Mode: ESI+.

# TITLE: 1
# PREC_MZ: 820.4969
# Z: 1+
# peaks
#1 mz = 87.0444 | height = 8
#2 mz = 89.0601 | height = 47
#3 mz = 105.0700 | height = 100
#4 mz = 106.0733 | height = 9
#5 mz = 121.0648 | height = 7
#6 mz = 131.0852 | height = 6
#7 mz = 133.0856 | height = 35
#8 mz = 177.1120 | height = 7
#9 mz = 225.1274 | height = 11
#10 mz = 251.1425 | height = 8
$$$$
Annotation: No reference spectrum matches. No confident formula. Low-mass fragments fit 133.0856 C6H13O3+, 131.0852 C10H11+, 121.0648 C8H9O+, 105.0700 C8H9+, 89.0601 C4H9O2+, 87.0444 C4H7O2+. Often a marker: 133.0856 (polyethylene glycol unit), 89.0601 (polyethylene glycol unit); isomers are possible. RT = 367 s

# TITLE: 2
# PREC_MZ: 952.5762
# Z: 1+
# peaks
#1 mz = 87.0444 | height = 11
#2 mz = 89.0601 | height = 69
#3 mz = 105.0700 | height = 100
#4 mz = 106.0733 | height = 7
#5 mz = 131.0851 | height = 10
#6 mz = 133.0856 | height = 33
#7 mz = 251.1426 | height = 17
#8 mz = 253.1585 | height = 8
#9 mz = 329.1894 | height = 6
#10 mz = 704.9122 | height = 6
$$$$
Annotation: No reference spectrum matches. No confident formula. Low-mass fragments fit 133.0856 C6H13O3+, 131.0851 C10H11+, 105.0700 C8H9+, 89.0601 C4H9O2+, 87.0444 C4H7O2+. Often a marker: 133.0856 (polyethylene glycol unit), 89.0601 (polyethylene glycol unit); isomers are possible. RT = 363 s

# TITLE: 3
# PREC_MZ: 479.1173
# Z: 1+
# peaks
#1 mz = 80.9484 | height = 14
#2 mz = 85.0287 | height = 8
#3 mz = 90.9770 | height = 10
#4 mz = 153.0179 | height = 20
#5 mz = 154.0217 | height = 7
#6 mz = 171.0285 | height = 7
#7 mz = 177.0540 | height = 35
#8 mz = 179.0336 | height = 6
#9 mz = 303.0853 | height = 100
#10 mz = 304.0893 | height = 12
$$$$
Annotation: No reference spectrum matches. No confident formula. Precursor loses C6H8O6 to 303.0853. Low-mass fragments fit 171.0285 C7H7O5+, 85.0287 C4H5O2+. RT = 191 s

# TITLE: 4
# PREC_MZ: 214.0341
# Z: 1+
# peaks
#1 mz = 88.0760 | height = 10
#2 mz = 100.1122 | height = 6
#3 mz = 109.0644 | height = 4
#4 mz = 131.9295 | height = 6
#5 mz = 133.9267 | height = 4
#6 mz = 139.0023 | height = 100
#7 mz = 140.0057 | height = 10
#8 mz = 149.9402 | height = 8
#9 mz = 168.0288 | height = 68 | label = C7H6NO4+ (loss of CH2O2)
#10 mz = 169.0322 | height = 4
$$$$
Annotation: Tentatively 5-((carboxymethyl)-carbamoyl)furan-2-carboxylic acid, O=C(O)CNC(=O)c1ccc(C(=O)O)o1 (C8H7NO6, [M+H]+). Likely class: Carboxylic acids and derivatives. Confidence 0.67. RT = 34 s.
Structure candidates for C8H7NO6 [M+H]+, most likely first: 5-((carboxymethyl)-carbamoyl)furan-2-carboxylic acid, O=C(O)CNC(=O)c1ccc(C(=O)O)o1: 67%; something else: 33%

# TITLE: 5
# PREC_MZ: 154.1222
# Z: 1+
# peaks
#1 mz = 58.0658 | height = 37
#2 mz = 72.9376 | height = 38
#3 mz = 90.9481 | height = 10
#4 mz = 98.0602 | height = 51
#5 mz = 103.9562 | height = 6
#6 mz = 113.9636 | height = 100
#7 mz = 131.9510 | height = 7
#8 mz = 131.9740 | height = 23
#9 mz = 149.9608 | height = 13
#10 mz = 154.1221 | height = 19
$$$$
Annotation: Ion formula C9H16NO+; adduct and structure open. Some main peaks are unassigned, so the spectrum may be mixed. RT = 114 s

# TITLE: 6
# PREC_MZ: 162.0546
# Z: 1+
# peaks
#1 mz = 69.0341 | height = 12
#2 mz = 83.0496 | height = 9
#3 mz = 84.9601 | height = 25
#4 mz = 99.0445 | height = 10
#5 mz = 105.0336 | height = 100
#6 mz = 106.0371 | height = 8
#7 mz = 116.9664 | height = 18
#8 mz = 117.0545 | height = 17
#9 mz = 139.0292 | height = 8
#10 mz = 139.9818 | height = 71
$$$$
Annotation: Ion formula C9H8NO2+; adduct and structure open. Some main peaks are unassigned, so the spectrum may be mixed. RT = 99 s

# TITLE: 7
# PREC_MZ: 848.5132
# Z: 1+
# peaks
#1 mz = 87.0444 | height = 11 | label = C4H7O2+
#2 mz = 89.0600 | height = 56
#3 mz = 105.0700 | height = 100 | label = C8H9+
#4 mz = 106.0733 | height = 11
#5 mz = 121.0647 | height = 8 | label = C8H9O+
#6 mz = 131.0701 | height = 4
#7 mz = 131.0852 | height = 7 | label = C10H11+
#8 mz = 133.0857 | height = 35
#9 mz = 147.0801 | height = 4 | label = C10H11O+
#10 mz = 225.1268 | height = 20 | label = C16H17O+
$$$$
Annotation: Likely formula C46H70O13 ([M+NH4]+, ion C46H74NO13+). Confidence 0.71. RT = 331 s.
Structure candidates for C46H70O13 [M+NH4]+, most likely first: CC(OCCOCCOCCOCCOCCOCCOCCOCCOCCOCCOCCOCCOc1ccc(C(C)c2ccccc2)cc1)c1ccccc1 (in silico): 11%; something else: 89%

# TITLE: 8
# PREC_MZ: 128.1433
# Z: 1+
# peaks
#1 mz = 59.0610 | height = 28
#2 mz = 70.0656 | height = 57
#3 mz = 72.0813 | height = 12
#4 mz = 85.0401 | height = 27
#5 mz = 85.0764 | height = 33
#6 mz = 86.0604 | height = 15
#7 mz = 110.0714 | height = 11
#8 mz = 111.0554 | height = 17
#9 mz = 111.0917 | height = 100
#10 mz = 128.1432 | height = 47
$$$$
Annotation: Likely formula C8H17N ([M+H]+, ion C8H18N+). Some main peaks are unassigned, so the spectrum may be mixed. RT = 494 s

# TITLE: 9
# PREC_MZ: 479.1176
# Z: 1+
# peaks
#1 mz = 153.0179 | height = 6 | label = C7H5O4+
#2 mz = 171.0283 | height = 4
#3 mz = 177.0542 | height = 7 | label = C10H9O3+
#4 mz = 181.0647 | height = 4
#5 mz = 213.0905 | height = 100 | label = C14H13O2+
#6 mz = 214.0938 | height = 38
#7 mz = 215.0977 | height = 3
#8 mz = 303.0854 | height = 25 | label = C16H15O6+ (loss of C6H8O6)
#9 mz = 304.0884 | height = 3
#10 mz = 349.9403 | height = 3
$$$$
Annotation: Ion formula probably C22H23O12+. Confidence 0.62. RT = 151 s

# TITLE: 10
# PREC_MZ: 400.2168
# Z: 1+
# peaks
#1 mz = 103.0391 | height = 100 | label = C4H7O3+
#2 mz = 103.0755 | height = 9 | label = C5H11O2+
#3 mz = 131.0701 | height = 9 | label = C6H11O3+
#4 mz = 133.0858 | height = 9 | label = C6H13O3+
#5 mz = 147.0648 | height = 17 | label = C6H11O4+
#6 mz = 191.0910 | height = 11 | label = C8H15O5+
#7 mz = 279.1432 | height = 24 | label = C12H23O7+ (loss of C4H11NO3)
#8 mz = 309.1535 | height = 11 | label = C13H25O8+ (loss of C3H9NO2)
#9 mz = 355.1594 | height = 11 | label = C14H27O10+ (loss of C2H7N)
#10 mz = 400.2164 | height = 9 | label = C16H34NO10+ (precursor)
$$$$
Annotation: Likely formula C16H30O10 ([M+NH4]+, ion C16H34NO10+). Likely class: Carboxylic acids and derivatives. Confidence 0.89. RT = 137 s.
Structure candidates for C16H30O10 [M+NH4]+, most likely first: COC(=O)CCOCCOCCOCCOCCOCCOCC(=O)O: 14%; CCOC(=O)COCCOCCOCCOCCOCCOCC(=O)O (in silico): 11%; something else: 75%

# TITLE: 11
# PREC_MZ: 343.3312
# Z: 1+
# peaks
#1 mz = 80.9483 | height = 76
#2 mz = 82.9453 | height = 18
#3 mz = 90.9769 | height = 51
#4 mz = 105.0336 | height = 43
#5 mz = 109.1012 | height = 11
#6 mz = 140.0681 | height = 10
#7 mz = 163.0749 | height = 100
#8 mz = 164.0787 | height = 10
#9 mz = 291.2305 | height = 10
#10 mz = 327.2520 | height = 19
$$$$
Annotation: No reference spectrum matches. No confident formula. Low-mass fragments fit 109.1012 C8H13+. RT = 337 s

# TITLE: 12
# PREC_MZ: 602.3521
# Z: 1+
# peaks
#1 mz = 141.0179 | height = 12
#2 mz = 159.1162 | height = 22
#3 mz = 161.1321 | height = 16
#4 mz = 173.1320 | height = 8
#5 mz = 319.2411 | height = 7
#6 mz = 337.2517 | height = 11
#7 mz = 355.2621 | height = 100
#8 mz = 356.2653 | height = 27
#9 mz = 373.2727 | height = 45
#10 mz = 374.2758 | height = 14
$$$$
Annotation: Ion formula C30H52NO11+; adduct and structure open. RT = 220 s

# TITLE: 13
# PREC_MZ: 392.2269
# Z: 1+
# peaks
#1 mz = 57.0705 | height = 9 | label = C4H9+
#2 mz = 71.0861 | height = 16 | label = C5H11+
#3 mz = 113.0597 | height = 87 | label = C6H9O2+ (*CCOC(=O)C(=C)C)
#4 mz = 114.0630 | height = 4
#5 mz = 118.0863 | height = 4
#6 mz = 149.0230 | height = 100 | label = C8H5O3+
#7 mz = 150.0264 | height = 20
#8 mz = 167.0333 | height = 10 | label = C8H7O4+
#9 mz = 167.0850 | height = 7 | label = C13H11+
$$$$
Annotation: Likely C=C(C)C(=O)OCCOCCOCCOCCOCCOC(=O)C(=C)C (C18H30O8, [M+NH4]+). Confidence 0.71. RT = 257 s.
Structure candidates for C18H30O8 [M+NH4]+, most likely first: C=C(C)C(=O)OCCOCCOCCOCCOCCOC(=O)C(=C)C: 71%; something else: 29%

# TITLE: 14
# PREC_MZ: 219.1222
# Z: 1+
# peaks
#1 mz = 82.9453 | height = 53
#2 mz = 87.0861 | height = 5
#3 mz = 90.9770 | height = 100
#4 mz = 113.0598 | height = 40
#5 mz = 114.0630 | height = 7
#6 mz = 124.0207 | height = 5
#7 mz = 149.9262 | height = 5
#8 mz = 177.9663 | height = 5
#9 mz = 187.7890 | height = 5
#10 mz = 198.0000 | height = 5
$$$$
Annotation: Ion formula C10H19O5+; adduct and structure open. Another ion of the same compound would help confirm this. Some main peaks are unassigned, so the spectrum may be mixed. RT = 165 s

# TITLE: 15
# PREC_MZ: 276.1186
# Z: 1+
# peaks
#1 mz = 84.0447 | height = 57 | label = C4H6NO+ (loss of C6H12N2O5)
#2 mz = 102.0552 | height = 11 | label = C4H8NO2+ (loss of C6H10N2O4)
#3 mz = 125.0710 | height = 16 | label = C6H9N2O+ (loss of C4H9NO5)
#4 mz = 130.0497 | height = 100 | label = C5H8NO3+ (loss of C5H10N2O3)
#5 mz = 143.0012 | height = 12
#6 mz = 147.0761 | height = 50 | label = C5H11N2O3+ (loss of C5H7NO3)
#7 mz = 148.0601 | height = 21 | label = C5H10NO4+ (loss of C5H8N2O2)
#8 mz = 227.0255 | height = 12
#9 mz = 245.0365 | height = 22
#10 mz = 255.0206 | height = 21
$$$$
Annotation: Ion formula probably C10H18N3O6+. A better scan would help confirm this. Confidence 0.81. RT = 19 s

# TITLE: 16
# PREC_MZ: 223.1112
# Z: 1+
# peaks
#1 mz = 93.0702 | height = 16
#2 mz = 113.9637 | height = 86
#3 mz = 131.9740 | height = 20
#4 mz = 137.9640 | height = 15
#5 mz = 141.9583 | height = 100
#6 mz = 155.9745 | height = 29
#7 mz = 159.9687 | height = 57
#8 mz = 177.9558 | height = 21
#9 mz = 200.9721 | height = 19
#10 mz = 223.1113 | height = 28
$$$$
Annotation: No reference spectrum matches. No confident formula. Low-mass fragments fit 93.0702 C7H9+. RT = 231 s

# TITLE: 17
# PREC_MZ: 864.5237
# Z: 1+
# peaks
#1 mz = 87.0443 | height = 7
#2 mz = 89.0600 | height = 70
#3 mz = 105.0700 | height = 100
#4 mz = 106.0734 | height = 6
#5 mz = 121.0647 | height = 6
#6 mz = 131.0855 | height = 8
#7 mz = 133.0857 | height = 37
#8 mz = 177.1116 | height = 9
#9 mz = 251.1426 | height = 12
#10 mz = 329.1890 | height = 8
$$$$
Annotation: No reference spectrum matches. No confident formula. Low-mass fragments fit 133.0857 C6H13O3+, 131.0855 C10H11+, 121.0647 C8H9O+, 105.0700 C8H9+, 89.0600 C4H9O2+, 87.0443 C4H7O2+. Often a marker: 133.0857 (polyethylene glycol unit), 89.0600 (polyethylene glycol unit); isomers are possible. RT = 366 s

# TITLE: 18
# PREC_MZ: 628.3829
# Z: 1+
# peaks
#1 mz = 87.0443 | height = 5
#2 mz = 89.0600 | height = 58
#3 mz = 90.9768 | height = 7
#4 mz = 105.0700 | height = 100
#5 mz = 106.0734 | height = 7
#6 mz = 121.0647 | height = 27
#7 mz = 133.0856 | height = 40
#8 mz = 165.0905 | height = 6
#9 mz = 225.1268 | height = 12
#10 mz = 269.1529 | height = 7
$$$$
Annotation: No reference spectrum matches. Candidate ion formulas, none certain: C36H54NO8+ (61% of fragment height). If C36H54NO8+: assigned ions: 269.1529 C18H21O2+, 225.1268 C16H17O+, 165.0905 C10H13O2+, 121.0647 C8H9O+, 105.0700 C8H9+, 87.0443 C4H7O2+. RT = 336 s

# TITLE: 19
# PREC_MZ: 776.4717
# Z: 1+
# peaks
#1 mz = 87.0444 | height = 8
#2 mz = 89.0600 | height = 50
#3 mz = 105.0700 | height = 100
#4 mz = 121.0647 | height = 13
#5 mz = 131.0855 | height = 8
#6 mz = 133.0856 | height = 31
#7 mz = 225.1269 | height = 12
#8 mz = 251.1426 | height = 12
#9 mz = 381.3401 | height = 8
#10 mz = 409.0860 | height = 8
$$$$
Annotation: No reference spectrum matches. No confident formula. Low-mass fragments fit 133.0856 C6H13O3+, 131.0855 C10H11+, 121.0647 C8H9O+, 105.0700 C8H9+, 89.0600 C4H9O2+, 87.0444 C4H7O2+. Often a marker: 133.0856 (polyethylene glycol unit), 89.0600 (polyethylene glycol unit); isomers are possible. RT = 368 s

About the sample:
Sample origin: Homo sapiens
Mass spectrometer: Q Exactive
Study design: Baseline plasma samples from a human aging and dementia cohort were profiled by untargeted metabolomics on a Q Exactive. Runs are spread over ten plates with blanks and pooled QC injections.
Material: blood plasma
Dataset: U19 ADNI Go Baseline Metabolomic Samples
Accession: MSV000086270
